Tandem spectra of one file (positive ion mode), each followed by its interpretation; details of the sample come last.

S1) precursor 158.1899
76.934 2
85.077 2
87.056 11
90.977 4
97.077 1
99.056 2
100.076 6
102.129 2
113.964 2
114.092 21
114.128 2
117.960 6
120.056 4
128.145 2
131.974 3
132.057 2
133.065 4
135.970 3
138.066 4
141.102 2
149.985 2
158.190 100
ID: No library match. No formula scored well. Low-mass fragments fit 114.128 C7H16N+. tR 9.1 min.

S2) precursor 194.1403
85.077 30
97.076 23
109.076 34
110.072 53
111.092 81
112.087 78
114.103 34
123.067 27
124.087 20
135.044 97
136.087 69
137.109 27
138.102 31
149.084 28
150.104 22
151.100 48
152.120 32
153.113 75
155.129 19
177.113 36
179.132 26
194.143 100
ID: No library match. No formula scored well. Neutral losses: NH3 to 177.113. Low-mass fragments fit 138.102 C7H12N3+, 136.087 C7H10N3+, 124.087 C6H10N3+, 114.103 C5H12N3+, 112.087 C5H10N3+, 111.092 C6H11N2+, 110.072 C5H8N3+, 109.076 C6H9N2+, 97.076 C5H9N2+. tR 9.2 min.

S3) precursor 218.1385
81.071 15 C6H9+
109.078 19
110.072 26
111.044 33 C6H7O2+
112.087 16
126.128 30 C8H16N+
134.071 16
135.068 14 C8H9NO+•
136.089 33 C9H12O+•
137.084 23 C8H11NO+•
149.084 13 C9H11NO+•
151.100 14 C9H13NO+•
155.070 55
156.073 19
161.082 21 C7H13O4+
172.133 69 C9H18NO2+
173.081 40 C8H13O4+
175.098 16 C8H15O4+
176.093 24 C7H14NO4+
177.113 28 C8H17O4+
178.109 22 C7H16NO4+
218.139 100 precursor
ID: Best ion formula, uncertain: C10H20NO4+. (p = 0.85). tR 9.2 min.

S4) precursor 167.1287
81.045 4 C4H5N2+
82.066 5 C5H8N+
83.061 8 C4H7N2+
84.081 9 C5H10N+
85.077 9 C4H9N2+
97.076 9 C5H9N2+
98.072 9 C4H8N3+
109.076 30 C6H9N2+
110.072 10 C5H8N3+
111.092 33 C6H11N2+
112.088 6 C5H10N3+
117.960 11
122.071 7 C6H8N3+
123.092 5 C7H11N2+
124.087 17 C6H10N3+
125.082 100 C5H9N4+
125.107 6 C7H13N2+
126.066 6
126.086 7
126.103 13 C6H12N3+
150.102 23 C8H12N3+
167.129 31 precursor
ID: C8H15N4+; most likely C8H14N4 as [M+H]+. No structure assigned. (p = 0.87). tR 9.2 min.

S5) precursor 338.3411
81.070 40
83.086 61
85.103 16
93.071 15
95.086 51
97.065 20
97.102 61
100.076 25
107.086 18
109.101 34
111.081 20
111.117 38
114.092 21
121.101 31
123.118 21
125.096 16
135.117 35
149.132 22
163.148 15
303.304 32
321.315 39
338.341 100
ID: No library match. No formula scored well. Neutral losses: NH3 to 321.315, H2O + NH3 to 303.304. Low-mass fragments fit 135.117 C10H15+, 121.101 C9H13+, 111.117 C8H15+, 109.101 C8H13+, 107.086 C8H11+, 100.076 C5H10NO+, 97.102 C7H13+, 97.065 C6H9O+, 95.086 C7H11+, 83.086 C6H11+, 81.070 C6H9+. tR 9.2 min.

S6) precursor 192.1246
83.061 17 C4H7N2+
97.076 15 C5H9N2+
109.076 42 C6H9N2+
110.072 62 C5H8N3+
111.080 25
111.093 36 C6H11N2+
112.087 35 C5H10N3+
122.072 18 C6H8N3+
124.087 24 C6H10N3+
134.071 23 C7H8N3+
135.044 41
136.087 34 C7H10N3+
138.104 14
148.087 14 C8H10N3+
149.084 35
150.104 42
151.098 76
153.113 28 C7H13N4+
165.113 16 C8H13N4+
175.098 24 C9H11N4+
177.113 15
192.124 100 precursor
ID: The ion is C9H14N5+. (p = 0.96). tR 9.2 min.

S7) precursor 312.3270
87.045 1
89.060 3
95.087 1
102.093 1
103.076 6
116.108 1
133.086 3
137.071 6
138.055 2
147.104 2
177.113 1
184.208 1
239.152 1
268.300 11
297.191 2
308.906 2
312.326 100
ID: Best ion formula, uncertain: C20H42NO+. The call may need more than this one scan. tR 9.3 min.

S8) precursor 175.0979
82.053 42
83.061 9 C4H7N2+
83.086 10
92.037 8
93.045 14 C5H5N2+
94.053 16 C5H6N2+•
95.061 25 C5H7N2+
107.061 8 C6H7N2+
108.068 12 C6H8N2+•
120.056 11 C6H6N3+
122.071 9 C6H8N3+
128.143 53
129.147 10
134.071 79 C7H8N3+
135.067 26 C6H7N4+
135.079 100 C7H9N3+•
136.074 21
136.086 9
148.087 11 C8H10N3+
149.082 14 C7H9N4+
161.082 10 C8H9N4+
175.098 57 precursor
ID: Best ion formula, uncertain: C9H11N4+. This scan alone may not settle the call. (p = 0.89). tR 9.3 min.

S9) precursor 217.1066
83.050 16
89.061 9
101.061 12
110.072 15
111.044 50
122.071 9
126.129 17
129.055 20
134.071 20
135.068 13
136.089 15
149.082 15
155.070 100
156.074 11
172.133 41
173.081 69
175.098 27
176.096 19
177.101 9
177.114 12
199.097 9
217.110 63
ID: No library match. No formula scored well. Low-mass fragments fit 134.071 C7H8N3+, 122.071 C6H8N3+, 110.072 C5H8N3+, 83.050 C5H7O+. tR 9.3 min.

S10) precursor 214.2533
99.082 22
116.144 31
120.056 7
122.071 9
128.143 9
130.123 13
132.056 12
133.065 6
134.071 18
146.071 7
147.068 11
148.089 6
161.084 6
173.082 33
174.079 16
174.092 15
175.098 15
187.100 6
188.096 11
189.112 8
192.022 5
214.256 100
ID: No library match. No formula scored well. Low-mass fragments fit 128.143 C8H18N+, 116.144 C7H18N+. tR 9.4 min.

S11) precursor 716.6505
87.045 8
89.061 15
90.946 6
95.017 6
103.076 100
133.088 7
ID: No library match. Candidate ion formulas, none certain: C46H87NO2P+ (score 0.11, explains 69%). Low-mass fragments fit 103.076 C5H11O2+, 89.061 C4H9O2+, 87.045 C4H7O2+. tR 9.4 min.

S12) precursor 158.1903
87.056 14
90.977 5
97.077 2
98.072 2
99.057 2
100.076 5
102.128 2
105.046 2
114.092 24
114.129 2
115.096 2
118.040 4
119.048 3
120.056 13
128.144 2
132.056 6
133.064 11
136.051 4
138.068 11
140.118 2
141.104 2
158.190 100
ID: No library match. No formula scored well. Low-mass fragments fit 128.144 C8H18N+, 102.128 C6H16N+. tR 9.5 min.

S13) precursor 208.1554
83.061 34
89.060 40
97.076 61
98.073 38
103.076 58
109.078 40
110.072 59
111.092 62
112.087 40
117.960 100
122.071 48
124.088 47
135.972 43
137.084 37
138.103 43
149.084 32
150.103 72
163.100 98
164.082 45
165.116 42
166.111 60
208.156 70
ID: Best ion formula, uncertain: C10H18N5+. This scan alone may not settle the call. tR 9.5 min.

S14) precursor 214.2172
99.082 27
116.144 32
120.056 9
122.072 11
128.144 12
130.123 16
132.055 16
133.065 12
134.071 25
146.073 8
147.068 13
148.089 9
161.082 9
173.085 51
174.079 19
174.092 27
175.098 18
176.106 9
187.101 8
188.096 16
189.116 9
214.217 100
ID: C13H28NO+; most likely C13H27NO as [M+H]+. No structure assigned. tR 9.5 min.

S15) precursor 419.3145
85.102 59 C6H13+
89.061 4
149.001 3
149.023 100 C8H5O3+
150.028 6
184.891 3
191.864 3
200.239 6
284.818 12
337.184 4
339.200 4
355.197 6
357.208 33
373.351 14
375.226 22
415.859 3
ID: [M+H]+ of C26H42O4; a weak lead is Diisononyl phthalate, CC(C)CCCCCCOC(=O)c1ccccc1C(=O)OCCCCCCC(C)C or something close to it. Likely class: Benzene and substituted derivatives. (p = 0.55). tR 9.5 min.
Ranked candidates for C26H42O4 [M+H]+: Diisononyl phthalate, CC(C)CCCCCCOC(=O)c1ccccc1C(=O)OCCCCCCC(C)C 55%; Dinonyl phthalate, CCCCCCCCCOC(=O)c1ccccc1C(=O)OCCCCCCCCC 4%; not listed 41%

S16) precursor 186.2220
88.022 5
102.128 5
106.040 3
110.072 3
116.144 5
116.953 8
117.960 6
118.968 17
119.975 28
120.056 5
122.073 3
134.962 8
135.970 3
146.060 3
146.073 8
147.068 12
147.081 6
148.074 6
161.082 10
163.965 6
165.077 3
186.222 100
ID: Best ion formula, uncertain: C12H28N+. tR 9.5 min.

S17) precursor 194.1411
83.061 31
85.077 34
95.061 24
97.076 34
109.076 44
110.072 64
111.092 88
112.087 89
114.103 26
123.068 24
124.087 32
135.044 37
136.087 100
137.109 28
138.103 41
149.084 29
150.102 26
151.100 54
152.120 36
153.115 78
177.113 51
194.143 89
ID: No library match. Candidate ion formulas, none certain: C9H16N5+ (score 0.62, explains 62%). Top candidate: [M+H]+ of C9H15N5. If C9H16N5+: fragments: 150.102 C8H12N3+, 138.103 C7H12N3+, 136.087 C7H10N3+, 124.087 C6H10N3+, 123.068 C5H7N4+, 114.103 C5H12N3+, 112.087 C5H10N3+, 111.092 C6H11N2+, 110.072 C5H8N3+, 109.076 C6H9N2+, 97.076 C5H9N2+, 95.061 C5H7N2+, 85.077 C4H9N2+, 83.061 C4H7N2+. Neutral losses: C2H7N to 149.084. tR 9.6 min.

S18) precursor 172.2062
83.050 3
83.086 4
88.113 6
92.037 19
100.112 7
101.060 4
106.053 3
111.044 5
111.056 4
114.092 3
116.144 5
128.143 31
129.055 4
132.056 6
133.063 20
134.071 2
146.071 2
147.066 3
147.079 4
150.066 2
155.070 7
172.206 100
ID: Best ion formula, uncertain: C11H26N+. The call may need more than this one scan. tR 9.6 min.

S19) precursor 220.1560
83.061 31 C4H7N2+
85.077 29
95.061 37 C5H7N2+
97.077 55 C5H9N2+
109.076 51 C6H9N2+
110.072 61 C5H8N3+
111.092 55 C6H11N2+
112.087 100 C5H10N3+
122.071 35 C6H8N3+
124.087 31 C6H10N3+
134.071 32 C7H8N3+
136.087 62 C7H10N3+
137.084 81 C6H9N4+
138.102 76 C7H12N3+
161.084 44
162.105 32
177.116 49
178.111 73
179.093 71
179.132 51
204.125 27 C10H14N5+
220.157 61 precursor
ID: Best ion formula, uncertain: C11H18N5+. (p = 0.52). tR 9.6 min.

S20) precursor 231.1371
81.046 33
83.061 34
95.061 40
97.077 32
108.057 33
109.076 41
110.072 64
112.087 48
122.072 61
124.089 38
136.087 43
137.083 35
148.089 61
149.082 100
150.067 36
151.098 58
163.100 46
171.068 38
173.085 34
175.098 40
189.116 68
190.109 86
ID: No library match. No formula scored well. Low-mass fragments fit 137.083 C6H9N4+, 136.087 C7H10N3+, 122.072 C6H8N3+, 112.087 C5H10N3+, 110.072 C5H8N3+, 109.076 C6H9N2+, 95.061 C5H7N2+, 83.061 C4H7N2+. tR 9.7 min.

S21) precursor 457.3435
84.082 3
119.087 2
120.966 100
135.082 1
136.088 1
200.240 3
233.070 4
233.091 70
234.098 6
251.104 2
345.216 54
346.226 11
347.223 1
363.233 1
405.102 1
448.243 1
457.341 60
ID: Best ion formula, uncertain: C24H51NaO4P+. Another ion of the same compound would help confirm this. tR 9.7 min.

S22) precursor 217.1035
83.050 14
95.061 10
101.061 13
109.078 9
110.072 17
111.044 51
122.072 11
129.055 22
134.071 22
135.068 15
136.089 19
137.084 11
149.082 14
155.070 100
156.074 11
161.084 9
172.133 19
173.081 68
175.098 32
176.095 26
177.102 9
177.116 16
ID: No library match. No formula scored well. tR 9.7 min.

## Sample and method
Sample origin: Homo sapiens
MS platform: Q Exactive
Study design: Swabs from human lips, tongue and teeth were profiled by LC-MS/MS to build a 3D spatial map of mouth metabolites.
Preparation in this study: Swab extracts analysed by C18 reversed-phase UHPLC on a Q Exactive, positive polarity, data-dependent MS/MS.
Method: C18 RP-UHPLC, Q Exactive, positive mode
Material: mouth swab
Dataset: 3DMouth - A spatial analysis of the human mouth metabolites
